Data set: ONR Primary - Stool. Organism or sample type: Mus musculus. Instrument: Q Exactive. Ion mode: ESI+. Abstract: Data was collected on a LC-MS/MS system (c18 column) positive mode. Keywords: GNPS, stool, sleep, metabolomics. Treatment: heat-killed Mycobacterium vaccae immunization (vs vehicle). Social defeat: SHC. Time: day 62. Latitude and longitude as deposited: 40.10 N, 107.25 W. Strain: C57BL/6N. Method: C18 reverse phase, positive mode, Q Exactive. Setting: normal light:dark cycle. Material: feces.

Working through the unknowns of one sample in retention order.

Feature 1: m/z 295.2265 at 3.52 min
67.0546 42 [C5H7+] / 69.0702 52 [C5H9+] / 81.0700 72 [C6H9+] / 83.0854 38 [C6H11+] / 95.0855 57 [C7H11+] / 107.0855 51 [C8H11+] / 135.1166 39 [C10H15+] / 249.0918 50 / 267.1008 100 / 277.2157 53 [C18H29O2+ (loss of H2O)]
What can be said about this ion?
Ion formula C18H31O3+; adduct and structure open. Estimated probability 1.00.

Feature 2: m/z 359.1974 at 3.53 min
81.0698 5 [C6H9+] / 130.0657 5 [C9H8N+] / 144.0810 7 [C10H10N+] / 180.0809 7 [C13H10N+] / 280.1686 5 [C19H22NO+ (loss of CH5NO3)] / 286.1793 6 [C18H24NO2+ (loss of C2H3NO2)] / 298.1782 6 / 324.1594 28 [C20H22NO3+ (loss of H2O + NH3)] / 342.1701 100 [C20H24NO4+ (loss of NH3)] / 359.1952 15 [C20H27N2O4+ (precursor)]
Which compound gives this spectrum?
Likely formula C20H26N2O4 ([M+H]+, ion C20H27N2O4+). Estimated probability 0.86.
Possible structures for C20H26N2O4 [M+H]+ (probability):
O=C(O)CCCCCCCC1NC(C(=O)O)Cc2c1[nH]c1ccccc21 (in silico): 17%
something else: 83%

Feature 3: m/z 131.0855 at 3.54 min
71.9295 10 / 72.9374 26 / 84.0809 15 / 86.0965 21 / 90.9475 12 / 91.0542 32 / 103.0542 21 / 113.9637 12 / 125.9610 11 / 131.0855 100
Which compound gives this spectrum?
Mass differences fit C2H4 to 103.0542. Small ions: 103.0542 C8H7+, 91.0542 C7H7+. Often a marker: 91.0542 (benzyl or tropylium); isomers are possible. No formula scored well. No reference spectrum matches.

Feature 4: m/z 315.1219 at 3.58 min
105.0700 7 [C8H9+] / 107.0491 58 [C7H7O+] / 123.0440 22 [C7H7O2+] / 133.0647 97 [C9H9O+] / 149.0597 100 [C9H9O2+] / 161.0599 9 [C10H9O2+] / 165.0549 8 [C9H9O3+] / 279.1012 27 [C18H15O3+ (loss of 2 H2O)] / 297.1113 29 [C18H17O4+ (loss of H2O)] / 315.1218 14 [C18H19O5+ (precursor)]
Which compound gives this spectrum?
[M+H]+ of C18H18O5; a weak lead is 6-Hydroxyenterolactone, O=C1OCC(Cc2cccc(O)c2)C1Cc1cc(O)ccc1O or something close to it. Estimated probability 0.52.
Possible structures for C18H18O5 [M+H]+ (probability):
5-Hydroxyenterolactone, O=C1OCC(Cc2cccc(O)c2)C1Cc1cc(O)cc(O)c1: 26%
4'-Hydroxyenterolactone, O=C1OCC(Cc2ccc(O)c(O)c2)C1Cc1cccc(O)c1: 10%
4-Hydroxyenterolactone, O=C1OCC(Cc2cccc(O)c2)C1Cc1ccc(O)c(O)c1: 8%
6'-Hydroxyenterolactone, O=C1OCC(Cc2cc(O)ccc2O)C1Cc1cccc(O)c1: 4%
6-Hydroxyenterolactone, O=C1OCC(Cc2cccc(O)c2)C1Cc1cc(O)ccc1O: 4%
something else: 48%

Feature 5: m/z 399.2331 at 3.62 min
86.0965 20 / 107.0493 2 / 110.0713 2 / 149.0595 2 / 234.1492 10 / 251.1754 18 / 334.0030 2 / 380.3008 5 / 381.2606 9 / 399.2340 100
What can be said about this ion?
Small ions: 110.0713 C5H8N3+, 107.0493 C7H7O+, 86.0965 C5H12N+. Often a marker: 86.0965 (leucine or isoleucine immonium); isomers are possible. No formula scored well. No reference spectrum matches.

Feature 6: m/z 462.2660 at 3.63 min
126.0220 100 [C2H8NO3S+] / 133.1008 15 [C10H13+] / 159.1170 21 [C12H15+] / 199.1484 20 [C15H19+] / 208.0632 21 [C7H14NO4S+] / 209.1326 46 [C16H17+] / 227.1430 36 [C16H19O+] / 319.2411 43 [C24H31+] / 337.2525 81 [C24H33O+] / 462.2661 59 [C26H40NO4S+ (precursor)]
Which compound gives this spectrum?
Tentative composition C26H40NO4S+. Estimated probability 0.64.

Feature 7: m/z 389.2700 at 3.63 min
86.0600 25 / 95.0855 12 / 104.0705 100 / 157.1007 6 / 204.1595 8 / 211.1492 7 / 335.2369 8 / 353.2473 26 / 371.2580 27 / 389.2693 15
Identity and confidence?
Tentative composition C24H37O4+. Some main peaks are unassigned, so the spectrum may be mixed.

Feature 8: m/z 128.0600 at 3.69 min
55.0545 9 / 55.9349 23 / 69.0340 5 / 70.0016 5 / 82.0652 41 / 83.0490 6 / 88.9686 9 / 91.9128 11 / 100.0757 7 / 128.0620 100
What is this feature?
Small ions: 82.0652 C5H8N+, 69.0340 C4H5O+, 55.0545 C4H7+. No formula scored well. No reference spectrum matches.

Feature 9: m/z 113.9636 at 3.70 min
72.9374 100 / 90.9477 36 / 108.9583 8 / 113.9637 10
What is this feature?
Reads as iron adduct ion (FeC2H4NO+). Estimated probability 0.97.

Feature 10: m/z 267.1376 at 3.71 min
67.0546 5 [C5H7+] / 84.0807 6 / 107.0492 100 [C7H7O+] / 121.0648 7 [C8H9O+] / 133.0647 39 [C9H9O+] / 147.0805 19 [C10H11O+] / 159.0808 9 [C11H11O+] / 173.0973 5 / 222.1120 6 / 238.9639 5
Identity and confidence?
Likely formula C18H18O2 ([M+H]+, ion C18H19O2+). Estimated probability 0.77.
Possible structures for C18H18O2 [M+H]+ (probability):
4b,5,6,10b,11,12-hexahydrochrysene-2,8-diol, Oc1ccc2c(c1)CCC1c3ccc(O)cc3CCC21: 8%
Oc1ccc2c(c1)CCC1(C2)Cc2ccc(O)cc2C1: 5%
Oc1ccc2c(c1)CC1(CC2)Cc2ccc(O)cc2C1: 4%
something else: 83%

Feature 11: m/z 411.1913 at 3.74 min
70.0653 6 [C4H8N+] / 91.9114 8 / 145.0284 25 [C9H5O2+] / 147.0438 33 [C9H7O2+] / 177.0546 100 [C10H9O3+] / 218.1175 6 [C13H16NO2+] / 235.1456 26 / 265.1544 23 [C14H21N2O3+] / 349.2351 9 / 393.2243 29
Best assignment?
Tentatively COc1cc(C=CC(=O)NCCCCNC(=O)C=Cc2ccc(O)cc2)ccc1O (C23H26N2O5, [M+H]+). Class: Cinnamic acids and derivatives. Estimated probability 0.51.
Possible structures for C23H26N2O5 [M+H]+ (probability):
COc1cc(C=CC(=O)NCCCCNC(=O)C=Cc2ccc(O)cc2)ccc1O: 51%
Coumaroyl feruloylputrescine, COc1cc(C=CC(=O)N(CCCCN)C(=O)C=Cc2ccc(O)cc2)ccc1O: 6%
something else: 43%

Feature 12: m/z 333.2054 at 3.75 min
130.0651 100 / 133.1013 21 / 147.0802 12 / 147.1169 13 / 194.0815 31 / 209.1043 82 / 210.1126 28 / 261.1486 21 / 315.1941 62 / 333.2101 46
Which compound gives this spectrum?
Tentative composition C20H29O4+.

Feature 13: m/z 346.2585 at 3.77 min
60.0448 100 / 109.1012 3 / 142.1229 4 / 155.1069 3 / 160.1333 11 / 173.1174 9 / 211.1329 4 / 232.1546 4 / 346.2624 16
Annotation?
Candidate ion formulas, none certain: C18H36NO5+, score 0.84. Assuming C18H36NO5+: fragments: 173.1174 C9H17O3+, 160.1333 C8H18NO2+, 142.1229 C8H16NO+, 60.0448 C2H6NO+. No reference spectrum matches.

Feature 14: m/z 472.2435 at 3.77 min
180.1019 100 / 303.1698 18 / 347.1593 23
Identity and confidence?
Candidate ion formulas, none certain: C25H34N3O6+, score 0.41. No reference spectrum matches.

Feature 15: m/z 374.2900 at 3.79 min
62.0604 100 [C2H8NO+] / 88.0757 8 [C4H10NO+] / 125.0966 9 [C8H13O+] / 130.0646 7 [C9H8N+] / 184.1693 8 [C11H22NO+] / 189.1128 7 [C9H17O4+] / 256.1905 15 [C14H26NO3+] / 356.2728 8 / 357.2048 19 / 374.2925 29 [C20H40NO5+ (precursor)]
What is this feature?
Likely formula C20H39NO5 ([M+H]+, ion C20H40NO5+). Estimated probability 0.87.

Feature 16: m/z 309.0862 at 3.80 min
206.0834 6 / 263.0813 100 [C16H11N2O2+ (loss of CH2O2)] / 264.0842 7 / 281.0918 42 [C16H13N2O3+ (loss of CO)] / 309.0865 92 [C17H13N2O4+ (precursor)]
What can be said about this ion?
[M+H]+ of C17H12N2O4, probably Flazin, O=C(O)c1cc2c([nH]c3ccccc32)c(-c2ccc(CO)o2)n1. Estimated probability 0.76.
Possible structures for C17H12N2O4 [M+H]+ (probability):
Flazin, O=C(O)c1cc2c([nH]c3ccccc32)c(-c2ccc(CO)o2)n1: 76%
something else: 24%

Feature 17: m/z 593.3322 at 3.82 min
271.1445 4 / 285.1594 8 [C17H21N2O2+] / 343.1653 40 [C19H23N2O4+] / 344.1730 100 [C19H24N2O4+•] / 345.1767 9 / 468.2490 9 [C26H34N3O5+] / 469.2563 6 / 593.3334 10 [C33H45N4O6+ (precursor)]
What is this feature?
Likely formula C33H44N4O6 ([M+H]+, ion C33H45N4O6+). Estimated probability 0.74.
Possible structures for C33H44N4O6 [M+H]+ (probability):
CCC1=C(C)C(Cc2[nH]c(C=C3N=C(CC4NC(=O)C(C)C4CC)C(C)=C3CCC(=O)O)c(CCC(=O)O)c2C)NC1=O (in silico): 16%
something else: 84%

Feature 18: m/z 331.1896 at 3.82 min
173.0962 7 [C12H13O+] / 187.1118 8 [C13H15O+] / 209.1324 13 [C16H17+] / 211.1118 49 [C15H15O+] / 249.1639 10 [C19H21+ (loss of CH6O4)] / 267.1741 100 [C19H23O+ (loss of CH2O2 + H2O)] / 268.1777 7 / 285.1845 38 [C19H25O2+ (loss of CH2O2)] / 313.1794 6 [C20H25O3+ (loss of H2O)] / 331.1904 14 [C20H27O4+ (precursor)]
Identity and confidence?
[M+H]+ of C20H26O4; a weak lead is 15-Hydroxy-7-oxodehydroabietic acid, CC(C)(O)c1ccc2c(c1)C(=O)CC1C(C)(C(=O)O)CCCC21C or something close to it. Class: Prenol lipids. Estimated probability 0.68.
Possible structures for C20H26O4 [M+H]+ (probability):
15-Hydroxy-7-oxodehydroabietic acid, CC(C)(O)c1ccc2c(c1)C(=O)CC1C(C)(C(=O)O)CCCC21C: 25%
C=C(CO)c1ccc2c(c1)C(O)CC1C(C)(C(=O)O)CCCC21C: 12%
something else: 63%

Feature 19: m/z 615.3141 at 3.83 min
148.0732 31 [C7H11NNaO+] / 190.0837 35 [C9H13NNaO2+] / 202.0839 100 [C10H13NNaO2+] / 313.1522 27 [C16H22N2NaO3+] / 315.1669 17 / 325.1522 27 [C17H22N2NaO3+] / 365.1482 15 / 366.1549 25 / 490.2313 18 [C26H33N3NaO5+] / 615.3131 31 [C33H44N4NaO6+ (precursor)]
What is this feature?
Tentatively Urobilinogen, CCC1=C(C)C(Cc2[nH]c(Cc3[nH]c(CC4NC(=O)C(C)=C4CC)c(C)c3CCC(=O)O)c(CCC(=O)O)c2C)NC1=O (C33H44N4O6, [M+Na]+). Estimated probability 0.64.
Possible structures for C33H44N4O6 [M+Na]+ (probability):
Urobilinogen, CCC1=C(C)C(Cc2[nH]c(Cc3[nH]c(CC4NC(=O)C(C)=C4CC)c(C)c3CCC(=O)O)c(CCC(=O)O)c2C)NC1=O: 64%
CCC1=C(C)C(Cc2[nH]c(Cc3[nH]c(CC4NC(=O)C(CC)=C4C)c(C)c3CCC(=O)O)c(CCC(=O)O)c2C)NC1=O: 4%
something else: 32%

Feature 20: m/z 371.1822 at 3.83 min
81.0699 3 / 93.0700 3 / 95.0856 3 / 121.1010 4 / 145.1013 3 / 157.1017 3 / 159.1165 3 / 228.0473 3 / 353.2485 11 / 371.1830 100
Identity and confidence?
Small ions: 159.1165 C12H15+, 157.1017 C12H13+, 145.1013 C11H13+, 121.1010 C9H13+, 95.0856 C7H11+, 93.0700 C7H9+, 81.0699 C6H9+. No formula scored well. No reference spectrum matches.

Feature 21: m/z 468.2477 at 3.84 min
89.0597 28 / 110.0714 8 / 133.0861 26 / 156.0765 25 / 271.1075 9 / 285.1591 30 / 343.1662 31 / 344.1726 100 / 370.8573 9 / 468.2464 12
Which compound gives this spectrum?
Small ions: 156.0765 C6H10N3O2+, 133.0861 C6H13O3+, 110.0714 C5H8N3+, 89.0597 C4H9O2+. Often a marker: 133.0861 (polyethylene glycol unit), 89.0597 (polyethylene glycol unit); isomers are possible. No formula scored well. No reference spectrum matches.

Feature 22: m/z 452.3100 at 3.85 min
81.0699 5 [C6H9+] / 84.0806 5 [C5H10N+] / 88.1048 4 / 95.0603 7 [C5H7N2+] / 95.0857 6 [C7H11+] / 110.0713 100 [C5H8N3+] / 138.0549 6 [C7H8NO2+] / 156.0770 79 [C6H10N3O2+] / 198.9329 5 / 452.3145 80 [C24H42N3O5+ (precursor)]
What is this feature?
Likely formula C24H41N3O5 ([M+H]+, ion C24H42N3O5+). This scan alone may not settle the call. Estimated probability 0.78.
Possible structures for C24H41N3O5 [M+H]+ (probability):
O=C(O)CCCCCCCCCCCCCCCCC(=O)NC(Cc1cnc[nH]1)C(=O)O (in silico): 9%
O=C(CCCCCCCC1OC1CCCCCCCCO)NC(Cc1cnc[nH]1)C(=O)O (in silico): 3%
something else: 88%

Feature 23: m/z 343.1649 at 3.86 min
58.9610 4 / 66.0160 3 / 84.0813 4 [C5H10N+] / 95.0855 4 [C7H11+] / 124.9436 3 / 136.0756 15 [C8H10NO+] / 164.0711 23 [C9H10NO2+] / 180.1016 6 [C10H14NO2+] / 211.1235 4 [C14H15N2+] / 343.1654 100 [C19H23N2O4+ (precursor)]
Identity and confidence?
Likely formula C19H22N2O4 ([M+H]+, ion C19H23N2O4+). Estimated probability 0.86.

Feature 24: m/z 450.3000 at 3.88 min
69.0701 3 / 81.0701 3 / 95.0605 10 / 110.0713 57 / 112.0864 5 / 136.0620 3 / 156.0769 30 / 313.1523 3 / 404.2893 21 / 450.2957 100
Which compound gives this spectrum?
Small ions: 156.0769 C6H10N3O2+, 112.0864 C5H10N3+, 110.0713 C5H8N3+, 95.0605 C5H7N2+, 81.0701 C6H9+. Often a marker: 110.0713 (histidine immonium); isomers are possible. No formula scored well. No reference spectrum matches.

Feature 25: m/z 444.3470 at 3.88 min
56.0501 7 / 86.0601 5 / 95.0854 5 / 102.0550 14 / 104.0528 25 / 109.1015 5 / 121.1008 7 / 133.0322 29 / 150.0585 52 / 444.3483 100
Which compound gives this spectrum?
Tentative composition C28H46NO3+. This scan alone may not settle the call.

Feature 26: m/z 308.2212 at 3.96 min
69.0702 2 [C5H9+] / 81.0700 9 [C6H9+] / 93.0697 4 [C7H9+] / 95.0854 4 [C7H11+] / 119.0849 2 [C9H11+] / 263.0809 27 / 281.0914 6 / 290.2115 27 [C18H28NO2+ (loss of H2O)] / 291.1946 3 [C18H27O3+ (loss of NH3)] / 308.2212 100 [C18H30NO3+ (precursor)]
Identity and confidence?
Ion formula C18H30NO3+; adduct and structure open. This scan alone may not settle the call. Estimated probability 0.96.
Possible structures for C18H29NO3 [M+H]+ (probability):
O=C(O)CC1(CN2CC3(CCCCC3)CC2=O)CCCCC1: 22%
something else: 78%

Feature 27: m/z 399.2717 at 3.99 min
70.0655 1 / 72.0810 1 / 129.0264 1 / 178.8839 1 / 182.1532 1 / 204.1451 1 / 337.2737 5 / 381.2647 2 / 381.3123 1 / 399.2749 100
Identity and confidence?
Small ions: 72.0810 C4H10N+, 70.0655 C4H8N+. Often a marker: 70.0655 (proline immonium); isomers are possible. No formula scored well. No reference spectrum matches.

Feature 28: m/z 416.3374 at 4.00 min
60.0812 4 [C3H10N+] / 71.0857 7 [C5H11+] / 83.0856 2 [C6H11+] / 86.0600 8 [C4H8NO+] / 97.1010 2 [C7H13+] / 102.0912 23 [C5H12NO+] / 104.1069 8 [C5H14NO+] / 125.0961 3 [C8H13O+] / 167.0708 3 [C9H11O3+] / 416.3366 100 [C23H46NO5+ (precursor)]
Best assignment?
Tentative composition C23H46NO5+. Estimated probability 0.85.

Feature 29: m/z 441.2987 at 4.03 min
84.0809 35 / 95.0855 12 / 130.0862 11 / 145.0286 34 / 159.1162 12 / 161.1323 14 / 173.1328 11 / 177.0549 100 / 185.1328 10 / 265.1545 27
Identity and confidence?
Small ions: 173.1328 C13H17+, 161.1323 C12H17+, 159.1162 C12H15+, 130.0862 C6H12NO2+, 95.0855 C7H11+, 84.0809 C5H10N+. Often a marker: 84.0809 (lysine or pipecolate immonium); isomers are possible. No formula scored well. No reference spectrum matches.

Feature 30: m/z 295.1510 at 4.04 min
67.0545 8 [C5H7+] / 71.0857 7 [C5H11+] / 81.0701 12 [C6H9+] / 95.0858 12 [C7H11+] / 107.0855 6 [C8H11+] / 121.1008 6 [C9H13+] / 135.1166 7 [C10H15+] / 151.1117 6 [C10H15O+] / 277.2162 12 / 295.1509 100 [C14H24NaO5+ (precursor)]
Best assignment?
Tentative composition C14H24NaO5+. Estimated probability 0.52.

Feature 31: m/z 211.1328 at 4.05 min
81.0699 79 [C6H9+] / 91.0543 51 [C7H7+] / 105.0699 61 [C8H9+] / 119.0857 61 [C9H11+ (loss of C3H8O3)] / 121.1010 24 [C9H13+ (loss of C3H6O3)] / 147.1167 98 [C11H15+ (loss of CH2O2 + H2O)] / 155.0850 50 / 165.1272 24 [C11H17O+ (loss of CH2O2)] / 169.1008 100 / 211.1320 48 [C12H19O3+ (precursor)]
Annotation?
Ion formula C12H19O3+; adduct and structure open. Estimated probability 1.00.

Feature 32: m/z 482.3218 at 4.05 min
95.0603 4 / 110.0712 84 [C5H8N3+] / 156.0768 100 [C6H10N3O2+] / 157.0801 4 / 482.3220 32 [C25H44N3O6+ (precursor)]
Annotation?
Tentative composition C25H44N3O6+. This scan alone may not settle the call. Estimated probability 0.86.

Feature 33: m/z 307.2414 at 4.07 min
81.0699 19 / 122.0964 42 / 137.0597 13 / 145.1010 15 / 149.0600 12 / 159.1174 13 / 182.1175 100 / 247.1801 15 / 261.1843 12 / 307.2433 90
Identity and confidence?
Ion formula C23H31+; adduct and structure open. May be an in-source fragment. Some main peaks are unassigned, so the spectrum may be mixed.

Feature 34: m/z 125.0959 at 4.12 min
55.0548 41 [C4H7+ (loss of C4H6O)] / 69.0703 12 [C5H9+ (loss of C3H4O)] / 79.0544 17 [C6H7+ (loss of C2H6O)] / 81.0701 27 [C6H9+ (loss of C2H4O)] / 83.0494 10 [C5H7O+ (loss of C3H6)] / 84.9598 42 / 97.1012 18 [C7H13+ (loss of CO)] / 102.9703 8 / 107.0855 17 [C8H11+ (loss of H2O)] / 125.0962 100 [C8H13O+ (precursor)]
What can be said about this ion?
Likely formula C8H12O ([M+H]+, ion C8H13O+). Estimated probability 0.79.
